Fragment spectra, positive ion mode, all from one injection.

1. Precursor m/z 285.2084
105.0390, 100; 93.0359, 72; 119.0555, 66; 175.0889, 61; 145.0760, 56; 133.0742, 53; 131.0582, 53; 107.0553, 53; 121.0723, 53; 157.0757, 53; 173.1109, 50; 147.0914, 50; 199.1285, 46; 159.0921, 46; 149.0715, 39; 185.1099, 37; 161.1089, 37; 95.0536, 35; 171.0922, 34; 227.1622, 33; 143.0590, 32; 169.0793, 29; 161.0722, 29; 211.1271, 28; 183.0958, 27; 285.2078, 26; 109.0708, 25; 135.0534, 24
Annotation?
Fragments with one fitting formula: 171.0922 C11H11N2+. Eluted at 520 s.

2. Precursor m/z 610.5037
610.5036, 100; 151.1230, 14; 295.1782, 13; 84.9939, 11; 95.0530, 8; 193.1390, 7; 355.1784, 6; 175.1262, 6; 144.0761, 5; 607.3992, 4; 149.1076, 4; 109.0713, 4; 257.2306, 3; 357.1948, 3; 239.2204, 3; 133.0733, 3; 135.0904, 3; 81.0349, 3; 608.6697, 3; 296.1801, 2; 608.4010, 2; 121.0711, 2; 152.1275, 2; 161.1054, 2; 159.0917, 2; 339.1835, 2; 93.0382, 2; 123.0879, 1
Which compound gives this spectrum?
Fragments with one fitting formula: 151.1230 C9H15N2+, 149.1076 C9H13N2+. Eluted at 530 s.

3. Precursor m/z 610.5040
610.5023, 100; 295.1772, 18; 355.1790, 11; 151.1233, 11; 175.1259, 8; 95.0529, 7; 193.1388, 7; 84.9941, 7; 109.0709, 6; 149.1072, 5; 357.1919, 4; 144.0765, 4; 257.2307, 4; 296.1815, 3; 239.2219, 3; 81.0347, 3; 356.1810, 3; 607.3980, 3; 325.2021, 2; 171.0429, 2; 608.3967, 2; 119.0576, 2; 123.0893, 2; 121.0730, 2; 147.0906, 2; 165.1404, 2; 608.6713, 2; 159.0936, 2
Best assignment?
Fragments with one fitting formula: 151.1233 C9H15N2+, 149.1072 C9H13N2+, 144.0765 C5H10N3O2+. Eluted at 531 s.

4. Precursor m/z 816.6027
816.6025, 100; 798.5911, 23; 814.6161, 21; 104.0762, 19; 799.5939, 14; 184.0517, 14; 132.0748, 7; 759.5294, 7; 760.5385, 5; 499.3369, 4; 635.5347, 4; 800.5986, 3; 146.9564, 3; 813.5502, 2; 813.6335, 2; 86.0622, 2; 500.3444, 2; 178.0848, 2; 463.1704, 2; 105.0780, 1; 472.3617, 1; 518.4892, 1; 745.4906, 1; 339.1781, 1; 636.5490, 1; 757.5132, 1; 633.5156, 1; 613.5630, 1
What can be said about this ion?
Neutral losses: H2O to 798.5911, C4H8 to 760.5385. Eluted at 552 s.

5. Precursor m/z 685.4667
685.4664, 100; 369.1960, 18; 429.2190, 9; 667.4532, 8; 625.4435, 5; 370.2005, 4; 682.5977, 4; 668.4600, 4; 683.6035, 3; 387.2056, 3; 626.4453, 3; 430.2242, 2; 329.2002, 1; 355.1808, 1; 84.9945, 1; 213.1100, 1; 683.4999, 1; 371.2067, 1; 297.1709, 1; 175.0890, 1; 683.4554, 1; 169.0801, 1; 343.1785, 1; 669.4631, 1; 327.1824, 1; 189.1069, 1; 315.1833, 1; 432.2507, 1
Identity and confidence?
Neutral losses: H2O to 667.4532, C2H4O2 to 625.4435. Eluted at 558 s.

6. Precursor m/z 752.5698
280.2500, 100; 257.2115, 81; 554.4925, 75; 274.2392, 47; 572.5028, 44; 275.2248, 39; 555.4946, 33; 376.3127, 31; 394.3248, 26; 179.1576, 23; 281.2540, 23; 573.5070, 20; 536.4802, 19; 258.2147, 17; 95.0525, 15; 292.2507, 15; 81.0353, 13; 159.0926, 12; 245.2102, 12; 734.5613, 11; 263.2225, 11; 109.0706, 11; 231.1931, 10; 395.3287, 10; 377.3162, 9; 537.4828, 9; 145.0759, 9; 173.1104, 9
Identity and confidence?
Best ion formula, uncertain: C43H78NO9+. This ion alone may not settle the call. Eluted at 559 s.

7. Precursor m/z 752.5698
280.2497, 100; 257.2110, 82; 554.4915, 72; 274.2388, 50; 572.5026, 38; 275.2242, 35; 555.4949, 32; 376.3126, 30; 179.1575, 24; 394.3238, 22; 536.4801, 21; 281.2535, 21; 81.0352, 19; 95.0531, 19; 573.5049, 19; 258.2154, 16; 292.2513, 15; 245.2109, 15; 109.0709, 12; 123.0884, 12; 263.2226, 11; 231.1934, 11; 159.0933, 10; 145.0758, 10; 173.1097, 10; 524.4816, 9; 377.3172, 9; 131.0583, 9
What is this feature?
Best ion formula, uncertain: C43H78NO9+. This ion alone may not settle the call. Eluted at 561 s.

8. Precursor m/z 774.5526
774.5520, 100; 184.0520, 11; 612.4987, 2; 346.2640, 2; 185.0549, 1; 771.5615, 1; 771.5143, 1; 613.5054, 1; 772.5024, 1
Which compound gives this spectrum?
Likely the lipid HexCer 37:4;O3 (C43H77NO9, [M+Na]+). A better scan would help confirm this. Eluted at 561 s.
Assigned peaks: 774.5520 = precursor; 613.5054 = C36H69O7+; 612.4987 = C39H66NO4+; 184.0520 = C12H8O2+•

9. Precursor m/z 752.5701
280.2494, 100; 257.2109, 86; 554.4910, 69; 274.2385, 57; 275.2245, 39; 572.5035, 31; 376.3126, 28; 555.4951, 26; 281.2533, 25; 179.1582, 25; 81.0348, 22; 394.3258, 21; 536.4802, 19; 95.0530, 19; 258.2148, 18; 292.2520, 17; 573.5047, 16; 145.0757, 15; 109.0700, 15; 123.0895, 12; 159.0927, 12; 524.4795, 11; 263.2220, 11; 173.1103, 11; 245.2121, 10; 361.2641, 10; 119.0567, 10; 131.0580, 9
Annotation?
Best ion formula, uncertain: C43H78NO9+. This ion alone may not settle the call. Eluted at 562 s.
Assigned peaks: 573.5047 = C41H65O+; 572.5035 = C37H66NO3+; 376.3126 = C28H40+•; 275.2245 = C18H29NO+•; 274.2385 = C15H32NO3+; 263.2220 = C14H31O4+; 257.2109 = C15H29O3+; 245.2121 = C14H29O3+

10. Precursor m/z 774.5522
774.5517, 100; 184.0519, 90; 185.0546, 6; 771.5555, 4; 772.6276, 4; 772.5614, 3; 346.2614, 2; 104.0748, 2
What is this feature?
Likely the lipid HexCer 37:4;O3 (C43H77NO9, [M+Na]+). A better scan would help confirm this. Eluted at 563 s.
Assigned peaks: 774.5517 = precursor; 184.0519 = C12H8O2+•

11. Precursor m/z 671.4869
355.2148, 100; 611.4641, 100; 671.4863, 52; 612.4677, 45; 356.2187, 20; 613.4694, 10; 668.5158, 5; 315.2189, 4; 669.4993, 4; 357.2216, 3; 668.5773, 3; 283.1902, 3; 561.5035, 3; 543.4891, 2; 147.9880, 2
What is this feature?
Best ion formula, uncertain: C39H68NaO7+. Eluted at 600 s.

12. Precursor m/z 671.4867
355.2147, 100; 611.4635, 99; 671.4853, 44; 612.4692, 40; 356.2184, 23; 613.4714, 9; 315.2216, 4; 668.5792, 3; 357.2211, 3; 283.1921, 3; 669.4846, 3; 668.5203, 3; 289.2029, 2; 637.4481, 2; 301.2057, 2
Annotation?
Best ion formula, uncertain: C39H68NaO7+. Eluted at 602 s.

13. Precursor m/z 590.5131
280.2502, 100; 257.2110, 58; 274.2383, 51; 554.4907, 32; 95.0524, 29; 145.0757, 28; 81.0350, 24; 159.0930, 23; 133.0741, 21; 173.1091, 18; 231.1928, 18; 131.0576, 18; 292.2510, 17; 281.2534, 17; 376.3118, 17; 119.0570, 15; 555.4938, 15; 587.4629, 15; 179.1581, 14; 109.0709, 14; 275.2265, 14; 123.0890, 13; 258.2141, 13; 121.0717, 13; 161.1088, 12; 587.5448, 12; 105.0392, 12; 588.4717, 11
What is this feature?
Neutral losses: 2 H2O to 554.4907. Eluted at 603 s.

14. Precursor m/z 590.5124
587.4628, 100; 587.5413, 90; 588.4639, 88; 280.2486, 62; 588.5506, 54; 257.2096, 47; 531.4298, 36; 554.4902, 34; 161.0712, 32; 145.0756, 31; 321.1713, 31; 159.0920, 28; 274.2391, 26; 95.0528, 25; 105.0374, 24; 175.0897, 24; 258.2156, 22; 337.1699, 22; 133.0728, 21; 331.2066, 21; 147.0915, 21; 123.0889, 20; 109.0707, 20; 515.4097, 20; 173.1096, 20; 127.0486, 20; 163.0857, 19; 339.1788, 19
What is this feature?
Neutral losses: 2 H2O to 554.4902. Eluted at 605 s.

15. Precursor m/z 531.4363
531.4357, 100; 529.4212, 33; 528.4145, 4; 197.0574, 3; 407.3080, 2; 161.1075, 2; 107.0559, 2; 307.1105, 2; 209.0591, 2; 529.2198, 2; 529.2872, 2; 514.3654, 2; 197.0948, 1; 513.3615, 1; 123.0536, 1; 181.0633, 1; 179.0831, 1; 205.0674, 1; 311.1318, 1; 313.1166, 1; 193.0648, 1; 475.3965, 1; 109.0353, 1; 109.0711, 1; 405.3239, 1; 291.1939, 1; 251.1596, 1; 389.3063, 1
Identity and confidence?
Fragments with one fitting formula: 161.1075 C10H13N2+. Formula candidates: C29H59N2O6+ 0.08. Eluted at 608 s.

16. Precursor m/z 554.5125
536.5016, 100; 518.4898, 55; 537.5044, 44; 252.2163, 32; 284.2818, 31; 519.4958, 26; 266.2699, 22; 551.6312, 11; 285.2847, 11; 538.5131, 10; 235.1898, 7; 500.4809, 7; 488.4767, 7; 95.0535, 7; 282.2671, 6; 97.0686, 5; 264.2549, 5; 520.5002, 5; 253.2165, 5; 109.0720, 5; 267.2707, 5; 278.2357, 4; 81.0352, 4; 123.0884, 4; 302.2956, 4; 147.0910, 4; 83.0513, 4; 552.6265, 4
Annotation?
Neutral losses: H2O to 536.5016, 2 H2O to 518.4898. Eluted at 611 s.

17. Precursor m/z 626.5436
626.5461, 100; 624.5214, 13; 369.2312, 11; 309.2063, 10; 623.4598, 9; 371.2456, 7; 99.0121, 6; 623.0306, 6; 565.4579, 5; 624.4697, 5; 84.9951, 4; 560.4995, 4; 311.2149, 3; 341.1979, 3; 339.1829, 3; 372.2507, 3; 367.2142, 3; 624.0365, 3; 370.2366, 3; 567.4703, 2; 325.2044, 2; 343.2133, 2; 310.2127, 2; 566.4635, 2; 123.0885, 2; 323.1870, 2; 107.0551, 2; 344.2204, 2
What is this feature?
Neutral losses: C3H9N to 567.4703. Eluted at 638 s.

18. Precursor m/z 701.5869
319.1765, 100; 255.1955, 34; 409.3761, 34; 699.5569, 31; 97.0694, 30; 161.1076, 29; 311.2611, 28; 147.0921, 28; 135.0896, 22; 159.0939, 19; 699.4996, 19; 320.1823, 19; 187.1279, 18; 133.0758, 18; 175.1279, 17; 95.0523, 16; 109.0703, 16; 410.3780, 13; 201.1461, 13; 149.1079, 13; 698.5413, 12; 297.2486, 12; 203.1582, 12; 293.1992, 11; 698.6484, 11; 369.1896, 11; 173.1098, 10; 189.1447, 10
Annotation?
Fragments with one fitting formula: 161.1076 C10H13N2+. Eluted at 642 s.

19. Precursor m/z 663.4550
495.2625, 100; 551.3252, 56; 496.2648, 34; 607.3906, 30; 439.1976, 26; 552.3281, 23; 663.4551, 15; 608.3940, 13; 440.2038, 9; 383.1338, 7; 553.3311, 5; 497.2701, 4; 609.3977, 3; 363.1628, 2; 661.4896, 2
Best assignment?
Ion formula C42H64O4P+; adduct and structure open. A better scan would help confirm this. Eluted at 662 s.

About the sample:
Organism or sample type: Sarcophyton trocheliophorum
Acquired on: maXis
Study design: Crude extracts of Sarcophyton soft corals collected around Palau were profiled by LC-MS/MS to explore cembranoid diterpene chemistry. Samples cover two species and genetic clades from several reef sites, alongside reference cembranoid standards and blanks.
Extract: dichloromethane-methanol (1:1)
Latitude and longitude as deposited: 7.54 N, 134.47 E
Material: soft coral crude extract
Method: C18 reverse phase, ESI positive, maXis
Setting: West Channel
Title: Sarcophyton coral samples from Palau
